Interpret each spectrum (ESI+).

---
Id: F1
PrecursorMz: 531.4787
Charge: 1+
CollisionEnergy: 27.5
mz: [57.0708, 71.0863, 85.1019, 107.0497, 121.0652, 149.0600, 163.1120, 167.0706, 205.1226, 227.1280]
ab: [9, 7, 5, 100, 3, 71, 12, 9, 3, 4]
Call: Likely Irganox 1076, CCCCCCCCCCCCCCCCCCOC(=O)CCc1cc(C(C)(C)C)c(O)c(C(C)(C)C)c1 or a close isomer (C35H62O3, [M+H]+). Class: Fatty Acyls. Eluted at 12.9 min.
Peak assignments: 57.0708 = C4H9+ | 71.0863 = C5H11+ | 85.1019 = C6H13+ | 107.0497 = C7H7O+ | 149.0600 = C9H9O2+ | 163.1120 = C11H15O+ | 167.0706 = C9H11O3+
Structure candidates for C35H62O3 [M+H]+, most likely first: Irganox 1076, CCCCCCCCCCCCCCCCCCOC(=O)CCc1cc(C(C)(C)C)c(O)c(C(C)(C)C)c1 77% | octadecyl 3-[3,5-di(butan-2-yl)-4-hydroxyphenyl]propanoate, CCCCCCCCCCCCCCCCCCOC(=O)CCc1cc(C(C)CC)c(O)c(C(C)CC)c1 4% | something else 19%

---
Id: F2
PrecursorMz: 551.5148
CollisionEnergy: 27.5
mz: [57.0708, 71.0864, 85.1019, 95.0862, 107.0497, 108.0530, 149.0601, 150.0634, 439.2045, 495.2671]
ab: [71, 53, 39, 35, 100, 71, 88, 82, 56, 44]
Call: Small ions: 107.0497 C7H7O+, 95.0862 C7H11+, 85.1019 C6H13+, 71.0864 C5H11+, 57.0708 C4H9+. Eluted at 13.0 min.

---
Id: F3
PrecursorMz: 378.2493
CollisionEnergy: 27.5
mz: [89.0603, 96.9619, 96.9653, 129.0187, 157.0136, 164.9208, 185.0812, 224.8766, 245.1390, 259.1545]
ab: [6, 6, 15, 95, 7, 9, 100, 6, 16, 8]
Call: Likely Tributyl citrate, CCCCOC(=O)CC(O)(CC(=O)OCCCC)C(=O)OCCCC (C18H32O7, [M+NH4]+). Class: Carboxylic acids and derivatives. Eluted at 13.0 min.
Peak assignments: 89.0603 = C4H9O2+ | 129.0187 = C5H5O4+ | 157.0136 = C6H5O5+ | 185.0812 = C9H13O4+ | 245.1390 = C12H21O5+ from *C(O)(CC(=O)OCCCC)C(=O)OCCCC | 259.1545 = C13H23O5+
Structure candidates for C18H32O7 [M+NH4]+, most likely first: Tributyl citrate, CCCCOC(=O)CC(O)(CC(=O)OCCCC)C(=O)OCCCC 72% | tris(2-methylpropyl) 2-hydroxypropane-1,2,3-tricarboxylate, CC(C)COC(=O)CC(O)(CC(=O)OCC(C)C)C(=O)OCC(C)C 5% | dibutyl 2-(1-butylperoxyethenyl)-2-hydroxybutanedioate, C=C(OOCCCC)C(O)(CC(=O)OCCCC)C(=O)OCCCC 3% | something else 20%

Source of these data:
Species: Homo sapiens
Mass spectrometer: Thermo Q Exactive Orbitrap
Preparation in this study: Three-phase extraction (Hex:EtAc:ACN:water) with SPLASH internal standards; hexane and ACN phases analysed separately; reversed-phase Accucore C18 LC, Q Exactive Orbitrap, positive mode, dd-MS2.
Run details: clinical group: healthy; material: adipose tissue; extract: hexane phase (neutral lipids); extraction phase: HEX; sample source: Gluteal WAT
Dataset: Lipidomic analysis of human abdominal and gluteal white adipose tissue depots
